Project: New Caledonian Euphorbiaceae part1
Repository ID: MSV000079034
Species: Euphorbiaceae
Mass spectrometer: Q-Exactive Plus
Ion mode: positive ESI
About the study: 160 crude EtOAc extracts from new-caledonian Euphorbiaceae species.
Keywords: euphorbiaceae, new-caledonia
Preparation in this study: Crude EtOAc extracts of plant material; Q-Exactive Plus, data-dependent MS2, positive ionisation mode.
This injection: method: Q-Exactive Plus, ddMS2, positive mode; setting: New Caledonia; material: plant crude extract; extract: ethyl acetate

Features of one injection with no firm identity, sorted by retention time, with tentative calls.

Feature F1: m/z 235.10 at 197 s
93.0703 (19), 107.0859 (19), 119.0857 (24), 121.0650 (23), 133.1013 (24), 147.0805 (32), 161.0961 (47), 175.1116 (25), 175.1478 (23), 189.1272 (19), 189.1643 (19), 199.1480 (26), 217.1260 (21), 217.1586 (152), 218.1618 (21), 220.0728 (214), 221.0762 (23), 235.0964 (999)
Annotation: Fragments with one fitting formula: 119.0857 C9H11+, 107.0859 C8H11+, 93.0703 C7H9+.

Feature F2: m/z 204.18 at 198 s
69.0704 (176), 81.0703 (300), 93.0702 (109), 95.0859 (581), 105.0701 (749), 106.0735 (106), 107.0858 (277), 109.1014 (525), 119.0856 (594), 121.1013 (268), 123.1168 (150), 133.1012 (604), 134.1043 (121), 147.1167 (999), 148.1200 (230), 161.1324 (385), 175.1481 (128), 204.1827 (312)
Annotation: Unknown.

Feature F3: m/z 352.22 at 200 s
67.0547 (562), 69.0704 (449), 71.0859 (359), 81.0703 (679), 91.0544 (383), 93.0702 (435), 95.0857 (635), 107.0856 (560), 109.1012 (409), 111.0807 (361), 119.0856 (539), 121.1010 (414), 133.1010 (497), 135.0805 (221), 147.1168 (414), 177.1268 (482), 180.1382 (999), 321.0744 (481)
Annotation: Fragments with one fitting formula: 119.0856 C9H11+, 107.0856 C8H11+, 95.0857 C7H11+, 81.0703 C6H9+, 67.0547 C5H7+.

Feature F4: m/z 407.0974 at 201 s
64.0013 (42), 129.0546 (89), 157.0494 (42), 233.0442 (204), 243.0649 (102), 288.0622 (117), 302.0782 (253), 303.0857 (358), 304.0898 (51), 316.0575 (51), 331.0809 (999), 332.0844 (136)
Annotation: Unassigned.

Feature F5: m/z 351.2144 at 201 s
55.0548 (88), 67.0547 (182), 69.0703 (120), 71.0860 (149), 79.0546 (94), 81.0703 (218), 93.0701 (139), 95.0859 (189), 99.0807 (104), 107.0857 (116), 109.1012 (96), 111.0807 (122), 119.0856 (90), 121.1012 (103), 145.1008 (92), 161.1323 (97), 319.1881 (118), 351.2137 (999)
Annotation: Fragments with one fitting formula: 95.0859 C7H11+, 93.0701 C7H9+, 81.0703 C6H9+, 71.0860 C5H11+, 67.0547 C5H7+.

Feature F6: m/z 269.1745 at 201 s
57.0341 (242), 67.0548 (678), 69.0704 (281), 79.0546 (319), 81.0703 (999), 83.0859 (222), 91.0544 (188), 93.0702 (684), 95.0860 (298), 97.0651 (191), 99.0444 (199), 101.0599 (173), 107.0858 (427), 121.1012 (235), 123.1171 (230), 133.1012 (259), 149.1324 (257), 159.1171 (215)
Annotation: Fragments with one fitting formula: 107.0858 C8H11+, 93.0702 C7H9+, 81.0703 C6H9+, 79.0546 C6H7+, 67.0548 C5H7+.

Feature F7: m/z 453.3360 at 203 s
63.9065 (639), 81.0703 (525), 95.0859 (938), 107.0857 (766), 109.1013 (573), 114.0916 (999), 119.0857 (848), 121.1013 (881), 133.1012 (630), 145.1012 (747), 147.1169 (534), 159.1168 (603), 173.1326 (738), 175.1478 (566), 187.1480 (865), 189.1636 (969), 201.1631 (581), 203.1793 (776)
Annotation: Fragments with one fitting formula: 173.1326 C13H17+, 119.0857 C9H11+, 109.1013 C8H13+, 107.0857 C8H11+, 95.0859 C7H11+.

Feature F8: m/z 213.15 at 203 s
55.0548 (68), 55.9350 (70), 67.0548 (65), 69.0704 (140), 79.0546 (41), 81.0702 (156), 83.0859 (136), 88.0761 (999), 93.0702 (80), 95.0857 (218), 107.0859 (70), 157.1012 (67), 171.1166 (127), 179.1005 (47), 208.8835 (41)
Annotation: Fragments with one fitting formula: 171.1166 C13H15+, 95.0857 C7H11+, 83.0859 C6H11+, 81.0702 C6H9+, 69.0704 C5H9+.

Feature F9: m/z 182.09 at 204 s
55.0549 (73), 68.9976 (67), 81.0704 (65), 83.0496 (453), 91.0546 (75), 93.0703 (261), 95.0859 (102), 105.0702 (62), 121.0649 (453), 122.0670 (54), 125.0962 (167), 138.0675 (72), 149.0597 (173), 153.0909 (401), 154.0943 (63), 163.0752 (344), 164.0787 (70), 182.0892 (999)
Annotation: Fragments with one fitting formula: 83.0496 C5H7O+, 55.0549 C4H7+.

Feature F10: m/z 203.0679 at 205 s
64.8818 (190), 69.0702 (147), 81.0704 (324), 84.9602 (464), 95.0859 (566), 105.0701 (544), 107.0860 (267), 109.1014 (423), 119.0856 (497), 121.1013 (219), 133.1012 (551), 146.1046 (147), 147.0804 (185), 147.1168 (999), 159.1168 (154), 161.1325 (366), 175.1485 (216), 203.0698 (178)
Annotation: Fragments with one fitting formula: 119.0856 C9H11+, 107.0860 C8H11+, 105.0701 C8H9+, 95.0859 C7H11+, 81.0704 C6H9+.

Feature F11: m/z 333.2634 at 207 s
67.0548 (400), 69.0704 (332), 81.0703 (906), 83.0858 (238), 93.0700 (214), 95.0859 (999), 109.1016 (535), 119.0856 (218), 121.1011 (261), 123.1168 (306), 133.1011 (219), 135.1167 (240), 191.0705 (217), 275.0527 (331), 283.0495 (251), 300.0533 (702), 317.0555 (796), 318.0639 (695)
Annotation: Fragments with one fitting formula: 109.1016 C8H13+, 95.0859 C7H11+, 81.0703 C6H9+, 69.0704 C5H9+, 67.0548 C5H7+.

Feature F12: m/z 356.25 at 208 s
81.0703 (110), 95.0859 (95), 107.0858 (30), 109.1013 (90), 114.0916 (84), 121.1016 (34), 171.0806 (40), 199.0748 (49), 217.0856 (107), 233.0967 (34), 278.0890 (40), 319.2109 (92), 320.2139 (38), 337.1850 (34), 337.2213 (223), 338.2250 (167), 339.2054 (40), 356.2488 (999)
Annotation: Fragments with one fitting formula: 114.0916 C6H12NO+, 109.1013 C8H13+, 107.0858 C8H11+, 95.0859 C7H11+, 81.0703 C6H9+.

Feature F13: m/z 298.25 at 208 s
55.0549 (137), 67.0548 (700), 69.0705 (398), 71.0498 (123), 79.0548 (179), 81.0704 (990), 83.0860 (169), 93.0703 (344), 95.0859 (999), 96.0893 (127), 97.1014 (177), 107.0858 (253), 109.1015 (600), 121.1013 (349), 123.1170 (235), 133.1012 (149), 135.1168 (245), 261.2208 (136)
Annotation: Fragments with one fitting formula: 109.1015 C8H13+, 95.0859 C7H11+, 81.0704 C6H9+, 69.0705 C5H9+, 67.0548 C5H7+.

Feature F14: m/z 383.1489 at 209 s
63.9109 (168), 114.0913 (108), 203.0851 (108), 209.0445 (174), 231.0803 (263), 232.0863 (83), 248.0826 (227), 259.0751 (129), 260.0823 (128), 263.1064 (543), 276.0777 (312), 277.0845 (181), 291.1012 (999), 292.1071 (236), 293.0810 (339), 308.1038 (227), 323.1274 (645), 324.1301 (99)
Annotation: No annotation.

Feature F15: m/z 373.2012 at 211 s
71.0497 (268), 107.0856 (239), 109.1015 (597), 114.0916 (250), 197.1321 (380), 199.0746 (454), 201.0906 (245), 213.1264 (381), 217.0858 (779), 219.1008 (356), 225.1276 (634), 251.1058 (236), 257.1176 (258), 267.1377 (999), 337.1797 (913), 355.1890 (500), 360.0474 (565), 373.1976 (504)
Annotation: Fragments with one fitting formula: 114.0916 C6H12NO+, 109.1015 C8H13+, 107.0856 C8H11+, 71.0497 C4H7O+.

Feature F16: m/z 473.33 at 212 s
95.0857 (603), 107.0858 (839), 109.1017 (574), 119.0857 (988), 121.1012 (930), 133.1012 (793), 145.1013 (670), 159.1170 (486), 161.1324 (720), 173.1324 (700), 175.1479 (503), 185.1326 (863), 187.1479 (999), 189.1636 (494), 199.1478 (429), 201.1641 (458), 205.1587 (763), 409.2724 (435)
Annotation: Fragments with one fitting formula: 173.1324 C13H17+, 119.0857 C9H11+, 109.1017 C8H13+, 107.0858 C8H11+, 95.0857 C7H11+.

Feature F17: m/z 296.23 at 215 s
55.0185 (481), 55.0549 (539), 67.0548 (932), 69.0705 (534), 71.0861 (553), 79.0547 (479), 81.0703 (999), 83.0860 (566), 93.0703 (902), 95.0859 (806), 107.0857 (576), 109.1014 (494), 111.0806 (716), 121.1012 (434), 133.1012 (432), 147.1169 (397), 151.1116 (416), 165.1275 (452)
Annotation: A weak lead: FA 18:3;O, C18H30O3, [M+H]+. The selected precursor is its M+1 isotope peak. (p = 0.66)

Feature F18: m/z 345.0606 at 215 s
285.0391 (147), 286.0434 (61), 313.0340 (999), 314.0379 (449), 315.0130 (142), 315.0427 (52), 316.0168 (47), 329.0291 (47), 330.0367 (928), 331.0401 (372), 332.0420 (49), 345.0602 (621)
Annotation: No annotation.

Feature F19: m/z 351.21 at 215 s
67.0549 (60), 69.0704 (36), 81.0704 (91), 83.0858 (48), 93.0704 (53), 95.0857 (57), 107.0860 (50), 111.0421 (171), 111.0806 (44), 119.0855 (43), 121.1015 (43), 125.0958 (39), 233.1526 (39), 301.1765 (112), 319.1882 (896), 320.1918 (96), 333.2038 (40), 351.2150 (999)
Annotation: Fragments with one fitting formula: 107.0860 C8H11+, 95.0857 C7H11+, 93.0704 C7H9+, 81.0704 C6H9+, 67.0549 C5H7+.

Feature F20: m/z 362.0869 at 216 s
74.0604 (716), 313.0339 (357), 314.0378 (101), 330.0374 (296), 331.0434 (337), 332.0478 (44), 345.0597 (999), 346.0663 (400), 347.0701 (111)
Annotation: Fragments with one fitting formula: 74.0604 C3H8NO+.

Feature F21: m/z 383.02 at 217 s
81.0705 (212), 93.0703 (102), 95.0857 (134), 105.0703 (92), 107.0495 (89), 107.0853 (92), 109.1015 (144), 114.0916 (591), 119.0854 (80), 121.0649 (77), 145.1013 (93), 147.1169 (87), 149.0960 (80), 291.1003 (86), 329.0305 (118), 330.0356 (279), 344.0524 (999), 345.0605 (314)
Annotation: Fragments with one fitting formula: 109.1015 C8H13+, 105.0703 C8H9+, 95.0857 C7H11+, 93.0703 C7H9+, 81.0705 C6H9+.

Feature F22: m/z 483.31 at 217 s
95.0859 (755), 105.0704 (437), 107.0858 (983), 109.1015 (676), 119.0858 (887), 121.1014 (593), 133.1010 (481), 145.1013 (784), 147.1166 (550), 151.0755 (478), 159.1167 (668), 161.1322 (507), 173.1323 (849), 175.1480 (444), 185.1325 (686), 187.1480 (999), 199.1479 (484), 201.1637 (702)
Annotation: Fragments with one fitting formula: 173.1323 C13H17+, 119.0858 C9H11+, 109.1015 C8H13+, 107.0858 C8H11+, 95.0859 C7H11+.

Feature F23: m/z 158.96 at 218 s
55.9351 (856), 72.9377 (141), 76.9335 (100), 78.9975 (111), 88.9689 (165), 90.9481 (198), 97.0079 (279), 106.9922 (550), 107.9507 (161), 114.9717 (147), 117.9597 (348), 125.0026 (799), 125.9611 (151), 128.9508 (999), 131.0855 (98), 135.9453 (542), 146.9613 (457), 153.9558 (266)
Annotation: Likely inorganic or metal-containing ion. (p = 0.80)

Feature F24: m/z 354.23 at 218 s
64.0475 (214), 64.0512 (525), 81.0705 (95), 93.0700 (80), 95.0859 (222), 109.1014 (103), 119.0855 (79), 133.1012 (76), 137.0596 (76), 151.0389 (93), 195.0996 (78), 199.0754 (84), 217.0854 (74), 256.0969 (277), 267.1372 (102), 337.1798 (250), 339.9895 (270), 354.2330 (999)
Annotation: Fragments with one fitting formula: 119.0855 C9H11+, 109.1014 C8H13+, 95.0859 C7H11+, 93.0700 C7H9+, 81.0705 C6H9+.

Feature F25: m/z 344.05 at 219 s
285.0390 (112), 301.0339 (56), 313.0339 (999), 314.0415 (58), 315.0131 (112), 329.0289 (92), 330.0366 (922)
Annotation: Unassigned.
